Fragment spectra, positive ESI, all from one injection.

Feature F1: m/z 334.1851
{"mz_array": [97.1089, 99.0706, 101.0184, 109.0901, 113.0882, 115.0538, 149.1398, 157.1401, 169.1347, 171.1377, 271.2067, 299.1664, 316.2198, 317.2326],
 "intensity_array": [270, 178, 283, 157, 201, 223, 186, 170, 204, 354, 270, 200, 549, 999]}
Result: Ion formula C15H28NO7+; adduct and structure open. This scan alone may not settle the call. Much of the strong signal is not assigned to this ion. Observed at 235 s.

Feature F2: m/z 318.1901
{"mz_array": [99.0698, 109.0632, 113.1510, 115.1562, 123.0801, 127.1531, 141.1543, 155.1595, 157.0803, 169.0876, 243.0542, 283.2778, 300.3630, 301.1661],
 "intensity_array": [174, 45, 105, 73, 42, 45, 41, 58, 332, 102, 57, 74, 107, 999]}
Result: Tentative composition C15H28NO6+. This scan alone may not settle the call. Observed at 231 s.

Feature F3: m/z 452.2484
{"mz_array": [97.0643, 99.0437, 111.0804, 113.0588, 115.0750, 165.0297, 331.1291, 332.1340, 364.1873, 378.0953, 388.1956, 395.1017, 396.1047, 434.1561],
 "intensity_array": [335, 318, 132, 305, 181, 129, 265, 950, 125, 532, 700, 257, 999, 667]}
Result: By mass alone: 115.0750 C6H11O2+, 111.0804 C7H11O+, 99.0437 C5H7O2+, 97.0643 C6H9O+. Formula: undetermined. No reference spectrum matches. Observed at 217 s.

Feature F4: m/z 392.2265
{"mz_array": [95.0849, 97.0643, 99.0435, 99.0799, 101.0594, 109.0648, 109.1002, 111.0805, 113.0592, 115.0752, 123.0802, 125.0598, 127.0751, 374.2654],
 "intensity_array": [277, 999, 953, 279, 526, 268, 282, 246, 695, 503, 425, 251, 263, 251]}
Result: Tentative composition C18H34NO8+. Observed at 236 s.
Annotated peaks: 127.0751 C7H11O2+; 125.0598 C7H9O2+; 123.0802 C8H11O+; 115.0752 C6H11O2+; 113.0592 C6H9O2+; 111.0805 C7H11O+; 109.1002 C8H13+; 109.0648 C7H9O+; 101.0594 C5H9O2+; 99.0799 C6H11O+; 99.0435 C5H7O2+; 97.0643 C6H9O+; 95.0849 C7H11+

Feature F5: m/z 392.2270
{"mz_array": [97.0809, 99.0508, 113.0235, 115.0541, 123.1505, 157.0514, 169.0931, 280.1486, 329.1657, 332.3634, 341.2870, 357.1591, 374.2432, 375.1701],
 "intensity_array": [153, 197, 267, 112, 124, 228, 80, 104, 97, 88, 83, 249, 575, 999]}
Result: By mass alone: 115.0541 C9H7+, 113.0235 C5H5O3+. Formula: undetermined. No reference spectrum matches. Observed at 198 s.

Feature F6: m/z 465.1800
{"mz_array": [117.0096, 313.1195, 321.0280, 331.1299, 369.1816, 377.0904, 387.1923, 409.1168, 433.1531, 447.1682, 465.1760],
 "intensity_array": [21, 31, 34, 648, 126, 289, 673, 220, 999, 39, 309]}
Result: Formula candidates: C20H35O8P2+, score 0.30. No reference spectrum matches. Observed at 240 s.

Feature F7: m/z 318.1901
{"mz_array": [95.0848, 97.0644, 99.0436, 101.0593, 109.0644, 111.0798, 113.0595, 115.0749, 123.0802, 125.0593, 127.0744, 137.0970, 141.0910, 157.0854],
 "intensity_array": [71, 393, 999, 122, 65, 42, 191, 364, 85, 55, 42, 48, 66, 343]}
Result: Likely formula C15H24O6 ([M+NH4]+, ion C15H28NO6+). Observed at 231 s.
Annotated peaks: 157.0854 C8H13O3+; 141.0910 C8H13O2+; 127.0744 C7H11O2+; 125.0593 C7H9O2+; 123.0802 C8H11O+; 115.0749 C6H11O2+; 113.0595 C6H9O2+; 111.0798 C7H11O+; 109.0644 C7H9O+; 101.0593 C5H9O2+; 99.0436 C5H7O2+; 97.0644 C6H9O+; 95.0848 C7H11+
Structure candidates for C15H24O6 [M+NH4]+, most likely first: CC=COC1C(C2COC(C)(C)O2)OC2OC(C)(C)OC21 11%; other 89%

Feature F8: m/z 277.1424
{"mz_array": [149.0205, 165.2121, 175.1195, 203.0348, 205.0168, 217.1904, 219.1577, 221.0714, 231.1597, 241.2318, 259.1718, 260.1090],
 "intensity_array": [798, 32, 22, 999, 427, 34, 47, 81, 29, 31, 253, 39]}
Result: Tentative composition C16H21O4+. This scan alone may not settle the call. Much of the strong signal is not assigned to this ion. Observed at 236 s.

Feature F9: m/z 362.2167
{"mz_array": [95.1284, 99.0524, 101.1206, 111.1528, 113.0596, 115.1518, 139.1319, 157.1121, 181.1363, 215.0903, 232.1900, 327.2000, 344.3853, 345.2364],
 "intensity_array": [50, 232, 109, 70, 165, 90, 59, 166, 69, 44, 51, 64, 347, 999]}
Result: Ion formula C17H32NO7+; adduct and structure open. This scan alone may not settle the call. Observed at 195 s.

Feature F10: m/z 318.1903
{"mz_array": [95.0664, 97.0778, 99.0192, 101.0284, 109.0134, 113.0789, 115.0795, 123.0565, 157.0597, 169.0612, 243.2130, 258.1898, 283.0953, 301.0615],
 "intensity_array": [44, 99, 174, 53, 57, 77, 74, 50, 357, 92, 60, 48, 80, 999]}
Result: Ion formula C15H28NO6+; adduct and structure open. This scan alone may not settle the call. Much of the strong signal is not assigned to this ion. Observed at 196 s.

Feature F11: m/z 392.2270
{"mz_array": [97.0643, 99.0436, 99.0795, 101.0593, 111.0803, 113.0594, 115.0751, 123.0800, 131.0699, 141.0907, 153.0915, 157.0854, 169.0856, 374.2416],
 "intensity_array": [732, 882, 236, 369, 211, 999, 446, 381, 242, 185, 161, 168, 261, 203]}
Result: Tentative composition C18H34NO8+. Observed at 198 s.
Annotated peaks: 169.0856 C9H13O3+; 157.0854 C8H13O3+; 153.0915 C9H13O2+; 141.0907 C8H13O2+; 131.0699 C6H11O3+; 123.0800 C8H11O+; 115.0751 C6H11O2+; 113.0594 C6H9O2+; 111.0803 C7H11O+; 101.0593 C5H9O2+; 99.0795 C6H11O+; 99.0436 C5H7O2+; 97.0643 C6H9O+

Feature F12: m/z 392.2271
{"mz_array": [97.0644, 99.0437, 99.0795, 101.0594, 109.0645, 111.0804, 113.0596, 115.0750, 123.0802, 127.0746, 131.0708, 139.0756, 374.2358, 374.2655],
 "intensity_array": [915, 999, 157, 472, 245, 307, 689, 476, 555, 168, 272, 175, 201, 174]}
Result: Tentative composition C18H34NO8+. Observed at 212 s.
Annotated peaks: 139.0756 C8H11O2+; 131.0708 C6H11O3+; 127.0746 C7H11O2+; 123.0802 C8H11O+; 115.0750 C6H11O2+; 113.0596 C6H9O2+; 111.0804 C7H11O+; 109.0645 C7H9O+; 101.0594 C5H9O2+; 99.0795 C6H11O+; 99.0437 C5H7O2+; 97.0644 C6H9O+

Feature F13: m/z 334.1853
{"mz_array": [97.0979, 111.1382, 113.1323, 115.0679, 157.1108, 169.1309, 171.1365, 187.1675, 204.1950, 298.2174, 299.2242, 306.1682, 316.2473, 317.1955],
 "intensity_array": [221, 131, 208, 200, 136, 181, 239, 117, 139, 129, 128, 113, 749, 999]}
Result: Ion formula C15H28NO7+; adduct and structure open. This scan alone may not settle the call. Much of the strong signal is not assigned to this ion. Observed at 195 s.

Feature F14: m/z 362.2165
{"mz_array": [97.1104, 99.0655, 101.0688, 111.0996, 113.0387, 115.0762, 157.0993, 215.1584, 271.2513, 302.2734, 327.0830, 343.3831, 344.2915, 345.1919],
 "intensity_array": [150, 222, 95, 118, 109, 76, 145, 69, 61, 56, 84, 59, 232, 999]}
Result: Ion formula C17H32NO7+; adduct and structure open. This scan alone may not settle the call. Observed at 232 s.

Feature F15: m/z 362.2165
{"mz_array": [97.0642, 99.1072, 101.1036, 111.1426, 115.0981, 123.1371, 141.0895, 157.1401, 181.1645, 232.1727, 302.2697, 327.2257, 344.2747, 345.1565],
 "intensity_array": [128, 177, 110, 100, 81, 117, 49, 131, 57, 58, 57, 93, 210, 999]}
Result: Ion formula C17H32NO7+; adduct and structure open. This scan alone may not settle the call. Much of the strong signal is not assigned to this ion. Observed at 220 s.

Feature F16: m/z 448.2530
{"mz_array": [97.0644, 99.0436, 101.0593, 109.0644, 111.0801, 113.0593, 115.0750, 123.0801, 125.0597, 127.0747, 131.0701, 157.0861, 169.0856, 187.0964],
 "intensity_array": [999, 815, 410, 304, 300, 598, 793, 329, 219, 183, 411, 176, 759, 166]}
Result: Tentative composition C21H38NO9+. Observed at 202 s.
Annotated peaks: 187.0964 C9H15O4+; 169.0856 C9H13O3+; 157.0861 C8H13O3+; 131.0701 C6H11O3+; 127.0747 C7H11O2+; 125.0597 C7H9O2+; 123.0801 C8H11O+; 115.0750 C6H11O2+; 113.0593 C6H9O2+; 111.0801 C7H11O+; 109.0644 C7H9O+; 101.0593 C5H9O2+; 99.0436 C5H7O2+; 97.0644 C6H9O+

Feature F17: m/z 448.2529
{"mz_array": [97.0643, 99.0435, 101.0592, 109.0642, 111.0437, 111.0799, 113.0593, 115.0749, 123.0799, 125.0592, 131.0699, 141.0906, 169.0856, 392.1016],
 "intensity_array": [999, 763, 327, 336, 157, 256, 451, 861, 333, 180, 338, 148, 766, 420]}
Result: Tentative composition C21H38NO9+. Observed at 237 s.
Annotated peaks: 169.0856 C9H13O3+; 141.0906 C8H13O2+; 131.0699 C6H11O3+; 125.0592 C7H9O2+; 123.0799 C8H11O+; 115.0749 C6H11O2+; 113.0593 C6H9O2+; 111.0799 C7H11O+; 111.0437 C6H7O2+; 109.0642 C7H9O+; 101.0592 C5H9O2+; 99.0435 C5H7O2+; 97.0643 C6H9O+

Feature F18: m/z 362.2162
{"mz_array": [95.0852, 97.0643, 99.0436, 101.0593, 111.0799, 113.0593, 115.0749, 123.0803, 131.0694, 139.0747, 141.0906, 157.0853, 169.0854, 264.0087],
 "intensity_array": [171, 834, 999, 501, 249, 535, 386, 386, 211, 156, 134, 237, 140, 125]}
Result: Likely formula C17H28O7 ([M+NH4]+, ion C17H32NO7+). Observed at 208 s.
Annotated peaks: 169.0854 C9H13O3+; 157.0853 C8H13O3+; 141.0906 C8H13O2+; 139.0747 C8H11O2+; 131.0694 C6H11O3+; 123.0803 C8H11O+; 115.0749 C6H11O2+; 113.0593 C6H9O2+; 111.0799 C7H11O+; 101.0593 C5H9O2+; 99.0436 C5H7O2+; 97.0643 C6H9O+; 95.0852 C7H11+

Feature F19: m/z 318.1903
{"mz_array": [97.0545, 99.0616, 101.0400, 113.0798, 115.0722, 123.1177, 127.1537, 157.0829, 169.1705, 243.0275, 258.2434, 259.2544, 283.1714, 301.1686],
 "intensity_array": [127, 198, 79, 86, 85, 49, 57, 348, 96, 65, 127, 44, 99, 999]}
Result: Ion formula C15H28NO6+; adduct and structure open. This scan alone may not settle the call. Much of the strong signal is not assigned to this ion. Observed at 210 s.

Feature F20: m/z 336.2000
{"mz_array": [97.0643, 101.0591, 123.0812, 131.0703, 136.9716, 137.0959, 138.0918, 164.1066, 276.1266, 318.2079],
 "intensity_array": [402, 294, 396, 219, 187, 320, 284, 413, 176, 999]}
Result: By mass alone: 164.1066 C10H14NO+, 137.0959 C9H13O+, 131.0703 C6H11O3+, 101.0591 C5H9O2+, 97.0643 C6H9O+. Formula: undetermined. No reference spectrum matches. Observed at 239 s.

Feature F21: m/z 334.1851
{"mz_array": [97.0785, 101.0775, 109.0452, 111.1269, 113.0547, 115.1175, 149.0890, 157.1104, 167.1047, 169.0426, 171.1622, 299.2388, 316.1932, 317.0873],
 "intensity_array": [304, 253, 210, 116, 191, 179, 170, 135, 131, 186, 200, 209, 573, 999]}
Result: Ion formula C15H28NO7+; adduct and structure open. This scan alone may not settle the call. Much of the strong signal is not assigned to this ion. Observed at 220 s.

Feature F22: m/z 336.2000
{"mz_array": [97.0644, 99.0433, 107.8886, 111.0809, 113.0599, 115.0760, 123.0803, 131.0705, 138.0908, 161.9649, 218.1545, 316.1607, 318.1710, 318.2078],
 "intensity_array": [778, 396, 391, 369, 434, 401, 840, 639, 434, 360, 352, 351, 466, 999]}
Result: Tentative composition C15H30NO7+. This ion alone may not settle the call. Observed at 199 s.
Annotated peaks: 218.1545 C14H20NO+; 138.0908 C8H12NO+; 131.0705 C6H11O3+; 123.0803 C8H11O+; 115.0760 C6H11O2+; 113.0599 C6H9O2+; 111.0809 C7H11O+; 99.0433 C5H7O2+; 97.0644 C6H9O+

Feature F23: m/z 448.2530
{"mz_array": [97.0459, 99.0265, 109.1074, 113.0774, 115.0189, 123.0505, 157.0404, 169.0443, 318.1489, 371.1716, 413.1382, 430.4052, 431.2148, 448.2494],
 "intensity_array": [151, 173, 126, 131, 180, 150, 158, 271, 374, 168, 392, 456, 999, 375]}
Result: Tentative composition C21H38NO9+. This scan alone may not settle the call. Observed at 203 s.

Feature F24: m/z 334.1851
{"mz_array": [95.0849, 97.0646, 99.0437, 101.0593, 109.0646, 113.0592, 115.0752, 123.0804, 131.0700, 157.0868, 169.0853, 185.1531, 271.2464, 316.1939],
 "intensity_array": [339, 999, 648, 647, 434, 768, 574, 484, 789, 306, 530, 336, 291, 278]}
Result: Likely formula C15H24O7 ([M+NH4]+, ion C15H28NO7+). This scan alone may not settle the call. Observed at 234 s.
Annotated peaks: 185.1531 C11H21O2+; 169.0853 C9H13O3+; 131.0700 C6H11O3+; 123.0804 C8H11O+; 115.0752 C6H11O2+; 113.0592 C6H9O2+; 109.0646 C7H9O+; 101.0593 C5H9O2+; 99.0437 C5H7O2+; 97.0646 C6H9O+; 95.0849 C7H11+

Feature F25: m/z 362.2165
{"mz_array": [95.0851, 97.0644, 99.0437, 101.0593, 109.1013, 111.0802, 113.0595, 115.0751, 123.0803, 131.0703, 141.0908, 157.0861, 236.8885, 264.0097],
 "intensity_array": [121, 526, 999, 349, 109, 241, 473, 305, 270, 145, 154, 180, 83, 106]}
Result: Likely formula C17H28O7 ([M+NH4]+, ion C17H32NO7+). Observed at 219 s.
Annotated peaks: 157.0861 C8H13O3+; 141.0908 C8H13O2+; 131.0703 C6H11O3+; 123.0803 C8H11O+; 115.0751 C6H11O2+; 113.0595 C6H9O2+; 111.0802 C7H11O+; 109.1013 C8H13+; 101.0593 C5H9O2+; 99.0437 C5H7O2+; 97.0644 C6H9O+; 95.0851 C7H11+

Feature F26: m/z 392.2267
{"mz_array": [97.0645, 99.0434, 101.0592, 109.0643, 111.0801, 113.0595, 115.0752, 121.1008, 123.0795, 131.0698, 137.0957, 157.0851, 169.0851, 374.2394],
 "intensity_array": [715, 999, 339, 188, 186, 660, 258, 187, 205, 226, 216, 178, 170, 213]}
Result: Tentative composition C18H34NO8+. Observed at 224 s.
Annotated peaks: 169.0851 C9H13O3+; 157.0851 C8H13O3+; 137.0957 C9H13O+; 131.0698 C6H11O3+; 123.0795 C8H11O+; 121.1008 C9H13+; 115.0752 C6H11O2+; 113.0595 C6H9O2+; 111.0801 C7H11O+; 109.0643 C7H9O+; 101.0592 C5H9O2+; 99.0434 C5H7O2+; 97.0645 C6H9O+

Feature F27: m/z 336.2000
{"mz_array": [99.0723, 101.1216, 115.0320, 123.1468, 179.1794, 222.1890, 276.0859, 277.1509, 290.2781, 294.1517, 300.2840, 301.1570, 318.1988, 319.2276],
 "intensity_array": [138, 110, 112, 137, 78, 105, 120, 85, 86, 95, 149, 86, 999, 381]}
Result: Tentative composition C15H30NO7+. This scan alone may not settle the call. Observed at 200 s.

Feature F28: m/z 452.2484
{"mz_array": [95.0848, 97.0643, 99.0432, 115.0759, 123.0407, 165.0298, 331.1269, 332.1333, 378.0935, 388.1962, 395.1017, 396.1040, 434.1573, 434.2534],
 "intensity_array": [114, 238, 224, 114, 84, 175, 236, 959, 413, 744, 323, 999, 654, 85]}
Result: By mass alone: 97.0643 C6H9O+, 95.0848 C7H11+. Formula: undetermined. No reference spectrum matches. Observed at 204 s.

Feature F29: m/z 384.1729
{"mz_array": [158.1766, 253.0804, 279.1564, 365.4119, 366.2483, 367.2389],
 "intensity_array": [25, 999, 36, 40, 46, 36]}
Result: [M+H]+ of C21H25N3O2S; best candidate, uncertain: Quetiapine, OCCOCCN1CCN(C2=Nc3ccccc3Sc3ccccc32)CC1. Observed at 233 s.

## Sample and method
Acquired on: LTQ Velos ETD
Run type: pooled QC
Method: LC-MS/MS lipidomics positive mode
Study: Undiagnosed Disease Network Study Results, Plasma lipidomics and metabolomics
